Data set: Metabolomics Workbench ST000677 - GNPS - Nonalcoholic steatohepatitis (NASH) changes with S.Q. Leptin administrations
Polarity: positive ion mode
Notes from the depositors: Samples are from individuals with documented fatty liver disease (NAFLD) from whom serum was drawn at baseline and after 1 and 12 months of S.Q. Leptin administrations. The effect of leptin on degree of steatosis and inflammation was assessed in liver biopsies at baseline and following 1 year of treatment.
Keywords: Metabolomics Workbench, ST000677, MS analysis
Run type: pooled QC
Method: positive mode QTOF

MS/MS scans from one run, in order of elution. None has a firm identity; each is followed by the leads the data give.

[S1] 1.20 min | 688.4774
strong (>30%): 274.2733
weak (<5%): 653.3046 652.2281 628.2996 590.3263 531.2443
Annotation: Formula candidates: C40H66NO8+ (score 0.30, explains 61%).

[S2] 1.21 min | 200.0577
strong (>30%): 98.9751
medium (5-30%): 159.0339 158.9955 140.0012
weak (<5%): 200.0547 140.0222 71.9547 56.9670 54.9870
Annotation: Likely calcium adduct ion: CaC7H14NO3+. Confidence 0.58.

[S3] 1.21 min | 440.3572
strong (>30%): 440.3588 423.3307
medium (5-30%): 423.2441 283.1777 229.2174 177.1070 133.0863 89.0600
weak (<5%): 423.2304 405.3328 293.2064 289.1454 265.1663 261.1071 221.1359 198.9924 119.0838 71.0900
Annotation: Precursor loses NH3 to 423.3307. Small ions: 133.0863 C6H13O3+, 89.0600 C4H9O2+.

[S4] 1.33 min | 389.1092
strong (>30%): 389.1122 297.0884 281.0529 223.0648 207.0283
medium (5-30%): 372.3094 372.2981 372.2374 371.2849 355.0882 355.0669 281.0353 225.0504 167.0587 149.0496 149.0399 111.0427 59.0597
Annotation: Small ions: 59.0597 C2H7N2+.

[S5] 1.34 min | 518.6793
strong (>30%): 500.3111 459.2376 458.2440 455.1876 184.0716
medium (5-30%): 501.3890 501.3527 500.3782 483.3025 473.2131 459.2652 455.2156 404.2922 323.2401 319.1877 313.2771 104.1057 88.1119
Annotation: Small ions: 88.1119 C5H14N+.

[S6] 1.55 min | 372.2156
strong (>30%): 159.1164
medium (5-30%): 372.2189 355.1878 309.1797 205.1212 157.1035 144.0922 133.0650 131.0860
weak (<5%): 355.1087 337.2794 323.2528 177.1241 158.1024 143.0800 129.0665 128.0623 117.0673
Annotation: Precursor loses NH3 to 355.1878. Small ions: 159.1164 C12H15+, 131.0860 C10H11+.

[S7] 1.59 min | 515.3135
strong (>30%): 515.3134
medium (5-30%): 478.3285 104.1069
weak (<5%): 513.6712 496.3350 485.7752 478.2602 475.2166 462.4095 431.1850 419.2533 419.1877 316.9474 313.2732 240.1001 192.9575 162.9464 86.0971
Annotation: Small ions: 104.1069 C5H14NO+, 86.0971 C5H12N+. Often a marker: 104.1069 (choline); isomers are possible.

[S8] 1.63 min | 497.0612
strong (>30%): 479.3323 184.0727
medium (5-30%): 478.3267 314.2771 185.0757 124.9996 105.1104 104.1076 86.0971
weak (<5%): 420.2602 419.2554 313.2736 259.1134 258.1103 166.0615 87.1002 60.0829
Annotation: Small ions: 104.1076 C5H14NO+, 86.0971 C5H12N+. Often a marker: 104.1076 (choline); isomers are possible.

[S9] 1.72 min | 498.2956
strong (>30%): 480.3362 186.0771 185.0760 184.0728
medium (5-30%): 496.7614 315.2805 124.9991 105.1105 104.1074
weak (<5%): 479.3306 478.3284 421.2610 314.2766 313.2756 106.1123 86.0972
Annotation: Tentatively the lipid LPC 18:4 (C26H46NO7P, [M+H-H2O]+).

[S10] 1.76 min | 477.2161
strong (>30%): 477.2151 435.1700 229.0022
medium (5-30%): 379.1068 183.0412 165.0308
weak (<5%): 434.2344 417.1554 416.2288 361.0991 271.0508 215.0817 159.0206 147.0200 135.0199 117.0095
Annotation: Tentative composition C22H39O7P2+. Class: Benzene and substituted derivatives. Confidence 0.74.
Annotated peaks: 477.2151 = precursor | 435.1700 = C19H33O7P2+ (C3H6 lost) | 379.1068 = C15H25O7P2+ (C7H14 lost) | 229.0022 = C5H11O6P2+ | 165.0308 = C5H10O4P+ | 147.0200 = C5H8O3P+

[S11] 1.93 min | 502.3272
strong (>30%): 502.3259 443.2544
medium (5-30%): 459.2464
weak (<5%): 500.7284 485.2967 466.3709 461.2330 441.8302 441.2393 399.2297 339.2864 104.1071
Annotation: Likely the lipid LPC O-16:1 (C24H50NO6P, [M+Na]+). Confidence 0.83.
Annotated peaks: 502.3259 = precursor | 443.2544 = C21H41NaO6P+ (C3H9N lost) | 104.1071 = C5H14NO+

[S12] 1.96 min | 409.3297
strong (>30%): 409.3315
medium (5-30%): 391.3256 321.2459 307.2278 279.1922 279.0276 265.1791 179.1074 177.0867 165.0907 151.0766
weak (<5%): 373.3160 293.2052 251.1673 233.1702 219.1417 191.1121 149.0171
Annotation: No confident match or formula.

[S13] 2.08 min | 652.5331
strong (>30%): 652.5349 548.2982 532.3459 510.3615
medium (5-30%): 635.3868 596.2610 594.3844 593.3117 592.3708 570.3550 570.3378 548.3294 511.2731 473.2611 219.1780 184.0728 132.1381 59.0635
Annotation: Small ions: 132.1381 C7H18NO+.

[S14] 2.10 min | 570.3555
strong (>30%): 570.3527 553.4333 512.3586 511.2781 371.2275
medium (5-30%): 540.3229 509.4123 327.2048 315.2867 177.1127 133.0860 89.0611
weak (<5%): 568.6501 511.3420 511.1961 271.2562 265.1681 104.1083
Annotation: The ion is C28H54NNaO7P+.

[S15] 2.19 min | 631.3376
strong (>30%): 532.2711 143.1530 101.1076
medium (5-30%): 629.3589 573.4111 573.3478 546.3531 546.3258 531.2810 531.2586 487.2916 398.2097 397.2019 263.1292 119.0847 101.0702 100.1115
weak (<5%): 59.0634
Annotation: Small ions: 119.0847 C9H11+, 101.1076 C5H13N2+, 101.0702 C4H9N2O+, 100.1115 C6H14N+.

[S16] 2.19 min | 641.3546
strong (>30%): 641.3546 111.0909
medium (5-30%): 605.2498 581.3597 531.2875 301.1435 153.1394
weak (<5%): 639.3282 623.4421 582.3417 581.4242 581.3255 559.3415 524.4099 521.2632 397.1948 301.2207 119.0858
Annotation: Small ions: 153.1394 C9H17N2+, 111.0909 C6H11N2+.

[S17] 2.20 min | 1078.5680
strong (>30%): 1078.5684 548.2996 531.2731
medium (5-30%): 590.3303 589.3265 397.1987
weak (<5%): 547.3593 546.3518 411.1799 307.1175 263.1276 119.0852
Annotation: Tentative composition C66H80NO12+. Another ion of the same compound would help confirm this. Some main peaks are unassigned, so the spectrum may be mixed.

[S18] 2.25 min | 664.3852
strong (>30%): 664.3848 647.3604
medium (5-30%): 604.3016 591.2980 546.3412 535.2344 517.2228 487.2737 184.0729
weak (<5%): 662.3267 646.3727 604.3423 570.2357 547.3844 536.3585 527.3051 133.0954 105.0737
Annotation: Precursor loses NH3 to 647.3604.

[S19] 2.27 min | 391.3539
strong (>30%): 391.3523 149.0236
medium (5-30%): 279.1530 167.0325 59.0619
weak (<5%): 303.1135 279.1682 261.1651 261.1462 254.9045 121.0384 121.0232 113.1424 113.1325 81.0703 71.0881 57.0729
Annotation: Tentative composition C21H47N2O4+. Another ion of the same compound would help confirm this.

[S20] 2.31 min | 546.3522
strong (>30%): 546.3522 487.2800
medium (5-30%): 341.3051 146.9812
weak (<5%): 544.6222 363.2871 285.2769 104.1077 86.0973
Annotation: Likely the lipid LPC 18:0 (C26H54NO7P, [M+Na]+). Confidence 0.74.
Annotated peaks: 546.3522 = precursor | 487.2800 = C23H45NaO7P+ (C3H9N lost) | 341.3051 = C21H41O3+ | 146.9812 = C2H5NaO4P+

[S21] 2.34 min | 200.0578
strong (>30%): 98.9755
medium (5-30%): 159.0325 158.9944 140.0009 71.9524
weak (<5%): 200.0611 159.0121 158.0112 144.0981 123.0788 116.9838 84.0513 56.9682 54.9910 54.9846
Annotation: Likely calcium adduct ion: CaC7H14NO3+. Confidence 0.58.

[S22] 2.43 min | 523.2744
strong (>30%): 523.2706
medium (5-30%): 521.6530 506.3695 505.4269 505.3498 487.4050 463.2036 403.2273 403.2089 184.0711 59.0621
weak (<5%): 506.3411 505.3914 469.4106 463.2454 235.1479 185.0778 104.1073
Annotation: Small ions: 104.1073 C5H14NO+. Often a marker: 104.1073 (choline); isomers are possible.

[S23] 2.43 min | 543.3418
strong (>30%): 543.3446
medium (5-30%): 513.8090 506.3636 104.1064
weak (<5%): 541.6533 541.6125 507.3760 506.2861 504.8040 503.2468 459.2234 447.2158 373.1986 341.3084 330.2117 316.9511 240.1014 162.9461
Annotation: Small ions: 104.1064 C5H14NO+. Often a marker: 104.1064 (choline); isomers are possible.

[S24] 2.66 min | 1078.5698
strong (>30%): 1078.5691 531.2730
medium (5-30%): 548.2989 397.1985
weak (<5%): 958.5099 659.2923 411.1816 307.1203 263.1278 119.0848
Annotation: Tentative composition C66H80NO12+. Another ion of the same compound would help confirm this. Some main peaks are unassigned, so the spectrum may be mixed.

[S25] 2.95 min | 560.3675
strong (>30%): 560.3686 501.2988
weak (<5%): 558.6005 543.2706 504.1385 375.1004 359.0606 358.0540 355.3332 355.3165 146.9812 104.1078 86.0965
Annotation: The ion is C27H56NNaO7P+. Another ion of the same compound would help confirm this.
